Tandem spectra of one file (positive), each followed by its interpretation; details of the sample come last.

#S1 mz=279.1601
{"peakList": [[149.0240, 100, "C8H5O3+"], [219.1855, 2], [279.1559, 6]]}
Result: Likely formula C16H22O4 ([M+H]+, ion C16H23O4+). Class: Benzene and substituted derivatives. Elutes at 1952 s.
Chance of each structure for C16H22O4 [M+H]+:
Dibutyl phthalate, CCCCOC(=O)c1ccccc1C(=O)OCCCC (0.34)
Diisobutyl phthalate, CC(C)COC(=O)c1ccccc1C(=O)OCC(C)C (0.06)
Octyl hydrogen phthalate, CCCCCCCCOC(=O)c1ccccc1C(=O)O (0.05)
other (0.55)

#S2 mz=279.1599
{"peakList": [[149.0240, 100, "C8H5O3+"], [279.1563, 8, "precursor"]]}
Result: Likely formula C16H22O4 ([M+H]+, ion C16H23O4+). Class: Benzene and substituted derivatives. This scan alone may not settle the call. Elutes at 1975 s.
Chance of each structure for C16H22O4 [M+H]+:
Dibutyl phthalate, CCCCOC(=O)c1ccccc1C(=O)OCCCC (0.27)
Diisobutyl phthalate, CC(C)COC(=O)c1ccccc1C(=O)OCC(C)C (0.06)
Octyl hydrogen phthalate, CCCCCCCCOC(=O)c1ccccc1C(=O)O (0.06)
other (0.61)

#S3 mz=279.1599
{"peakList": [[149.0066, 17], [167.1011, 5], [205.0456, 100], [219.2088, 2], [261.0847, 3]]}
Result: Composition C16H23O4+; not identified further. This scan alone may not settle the call. Some main peaks are unassigned, so the spectrum may be mixed. Elutes at 1929 s.

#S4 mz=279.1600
{"peakList": [[149.0240, 100, "C8H5O3+"], [219.1846, 3]]}
Result: Likely formula C16H22O4 ([M+H]+, ion C16H23O4+). Class: Benzene and substituted derivatives. Elutes at 2009 s.
Chance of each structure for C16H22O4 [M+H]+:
Dibutyl phthalate, CCCCOC(=O)c1ccccc1C(=O)OCCCC (0.34)
Octyl hydrogen phthalate, CCCCCCCCOC(=O)c1ccccc1C(=O)O (0.07)
Diisobutyl phthalate, CC(C)COC(=O)c1ccccc1C(=O)OCC(C)C (0.06)
other (0.53)

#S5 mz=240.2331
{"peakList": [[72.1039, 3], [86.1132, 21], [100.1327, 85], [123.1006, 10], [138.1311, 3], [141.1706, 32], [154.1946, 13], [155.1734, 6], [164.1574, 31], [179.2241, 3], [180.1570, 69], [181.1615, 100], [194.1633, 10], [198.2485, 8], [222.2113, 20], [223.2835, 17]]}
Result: Best ion formula, uncertain: C15H30NO+. This scan alone may not settle the call. Elutes at 2011 s.

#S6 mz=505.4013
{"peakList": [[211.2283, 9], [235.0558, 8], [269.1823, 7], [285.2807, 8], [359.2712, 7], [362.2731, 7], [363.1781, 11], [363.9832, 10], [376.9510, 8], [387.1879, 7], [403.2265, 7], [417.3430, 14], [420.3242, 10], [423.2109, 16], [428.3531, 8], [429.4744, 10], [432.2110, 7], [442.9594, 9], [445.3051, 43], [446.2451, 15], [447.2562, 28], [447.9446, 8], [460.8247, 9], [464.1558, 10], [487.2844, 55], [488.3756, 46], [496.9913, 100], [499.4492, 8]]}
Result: Best ion formula, uncertain: C30H53N2O4+. This scan alone may not settle the call. Elutes at 2005 s.

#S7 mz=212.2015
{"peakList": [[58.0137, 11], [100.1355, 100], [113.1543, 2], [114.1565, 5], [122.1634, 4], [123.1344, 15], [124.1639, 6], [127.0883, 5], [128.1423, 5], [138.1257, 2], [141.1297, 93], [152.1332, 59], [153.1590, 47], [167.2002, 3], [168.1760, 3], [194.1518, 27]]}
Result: Best ion formula, uncertain: C13H26NO+. This scan alone may not settle the call. Elutes at 1945 s.

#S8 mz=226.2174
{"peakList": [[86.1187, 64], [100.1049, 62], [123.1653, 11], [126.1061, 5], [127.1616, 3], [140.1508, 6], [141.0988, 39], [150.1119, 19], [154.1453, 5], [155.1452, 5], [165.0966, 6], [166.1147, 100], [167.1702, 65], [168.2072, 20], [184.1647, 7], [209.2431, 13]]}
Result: Best ion formula, uncertain: C14H28NO+. This scan alone may not settle the call. Elutes at 1949 s.

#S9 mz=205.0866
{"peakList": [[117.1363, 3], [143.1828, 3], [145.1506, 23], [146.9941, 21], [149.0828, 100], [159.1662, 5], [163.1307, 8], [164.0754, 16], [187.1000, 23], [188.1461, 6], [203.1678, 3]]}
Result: Best ion formula, uncertain: C12H13O3+. This scan alone may not settle the call. Some main peaks are unassigned, so the spectrum may be mixed. Elutes at 1957 s.

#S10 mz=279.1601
{"peakList": [[149.0240, 100, "C8H5O3+"], [279.1577, 7, "precursor"]]}
Result: Likely formula C16H22O4 ([M+H]+, ion C16H23O4+). Class: Benzene and substituted derivatives. Elutes at 1963 s.
Chance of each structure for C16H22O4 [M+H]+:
Dibutyl phthalate, CCCCOC(=O)c1ccccc1C(=O)OCCCC (0.34)
Octyl hydrogen phthalate, CCCCCCCCOC(=O)c1ccccc1C(=O)O (0.06)
Diisobutyl phthalate, CC(C)COC(=O)c1ccccc1C(=O)OCC(C)C (0.06)
other (0.54)

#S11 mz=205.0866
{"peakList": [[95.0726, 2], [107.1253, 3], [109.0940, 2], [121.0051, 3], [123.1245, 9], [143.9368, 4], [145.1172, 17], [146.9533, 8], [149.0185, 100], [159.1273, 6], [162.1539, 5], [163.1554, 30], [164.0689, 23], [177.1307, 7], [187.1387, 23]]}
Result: Best ion formula, uncertain: C12H13O3+. This scan alone may not settle the call. Elutes at 1935 s.

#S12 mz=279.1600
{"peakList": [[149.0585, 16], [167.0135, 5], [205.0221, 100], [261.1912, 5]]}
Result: Composition C16H23O4+; not identified further. This scan alone may not settle the call. Some main peaks are unassigned, so the spectrum may be mixed. Elutes at 2009 s.

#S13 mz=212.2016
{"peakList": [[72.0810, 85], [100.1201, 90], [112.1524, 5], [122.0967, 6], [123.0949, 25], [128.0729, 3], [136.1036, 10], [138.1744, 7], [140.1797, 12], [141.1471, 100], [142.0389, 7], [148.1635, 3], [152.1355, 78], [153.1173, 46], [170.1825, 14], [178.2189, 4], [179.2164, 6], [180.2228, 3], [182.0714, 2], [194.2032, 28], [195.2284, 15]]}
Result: Best ion formula, uncertain: C13H26NO+. Elutes at 2002 s.

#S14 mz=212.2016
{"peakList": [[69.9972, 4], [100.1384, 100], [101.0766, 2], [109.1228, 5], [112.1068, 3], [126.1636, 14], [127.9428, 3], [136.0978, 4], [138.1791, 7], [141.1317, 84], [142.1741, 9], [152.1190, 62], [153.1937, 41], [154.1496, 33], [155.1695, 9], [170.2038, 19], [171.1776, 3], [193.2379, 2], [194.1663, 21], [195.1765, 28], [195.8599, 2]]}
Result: Best ion formula, uncertain: C13H26NO+. Elutes at 1968 s.

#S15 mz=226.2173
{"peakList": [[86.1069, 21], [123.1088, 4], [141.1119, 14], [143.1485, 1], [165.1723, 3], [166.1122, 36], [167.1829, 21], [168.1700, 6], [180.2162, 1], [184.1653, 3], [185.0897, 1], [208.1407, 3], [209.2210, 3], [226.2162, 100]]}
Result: Best ion formula, uncertain: C14H28NO+. This scan alone may not settle the call. Elutes at 1926 s.

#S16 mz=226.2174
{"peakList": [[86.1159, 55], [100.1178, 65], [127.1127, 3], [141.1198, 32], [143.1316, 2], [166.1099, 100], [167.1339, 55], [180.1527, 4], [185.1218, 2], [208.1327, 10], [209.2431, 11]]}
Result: Best ion formula, uncertain: C14H28NO+. This scan alone may not settle the call. Elutes at 1972 s.

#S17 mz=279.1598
{"peakList": [[149.0240, 100, "C8H5O3+"], [219.1858, 3]]}
Result: Likely formula C16H22O4 ([M+H]+, ion C16H23O4+). Class: Benzene and substituted derivatives. Elutes at 1997 s.
Chance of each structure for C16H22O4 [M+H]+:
Dibutyl phthalate, CCCCOC(=O)c1ccccc1C(=O)OCCCC (0.30)
Octyl hydrogen phthalate, CCCCCCCCOC(=O)c1ccccc1C(=O)O (0.06)
Diisobutyl phthalate, CC(C)COC(=O)c1ccccc1C(=O)OCC(C)C (0.06)
other (0.58)

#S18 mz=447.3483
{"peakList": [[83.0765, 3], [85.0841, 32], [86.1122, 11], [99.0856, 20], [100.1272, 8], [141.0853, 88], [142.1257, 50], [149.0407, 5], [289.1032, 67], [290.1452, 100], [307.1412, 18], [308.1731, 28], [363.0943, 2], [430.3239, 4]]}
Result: Best ion formula, uncertain: C28H47O4+. This scan alone may not settle the call. Some main peaks are unassigned, so the spectrum may be mixed. Elutes at 1976 s.

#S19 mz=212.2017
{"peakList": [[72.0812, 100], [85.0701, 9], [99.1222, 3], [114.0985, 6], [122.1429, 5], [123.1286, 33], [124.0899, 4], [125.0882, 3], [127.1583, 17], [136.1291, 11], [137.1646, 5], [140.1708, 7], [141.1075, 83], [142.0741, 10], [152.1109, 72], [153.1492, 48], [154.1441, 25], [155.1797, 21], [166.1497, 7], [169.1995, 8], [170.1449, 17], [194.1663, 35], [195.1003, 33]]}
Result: By mass alone: 155.1797 C11H23+, 72.0812 C4H10N+. Formula: undetermined. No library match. Elutes at 1991 s.

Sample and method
Sample origin: Homo sapiens
Instrument: LTQ Velos ETD
Preparation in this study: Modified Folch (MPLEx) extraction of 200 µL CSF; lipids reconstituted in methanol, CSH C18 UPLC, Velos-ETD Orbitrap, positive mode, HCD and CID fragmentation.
Sample: material: cerebrospinal fluid; method: lipidomics LC-MS/MS positive mode; clinical group: reference population (no known metabolic disease)
Data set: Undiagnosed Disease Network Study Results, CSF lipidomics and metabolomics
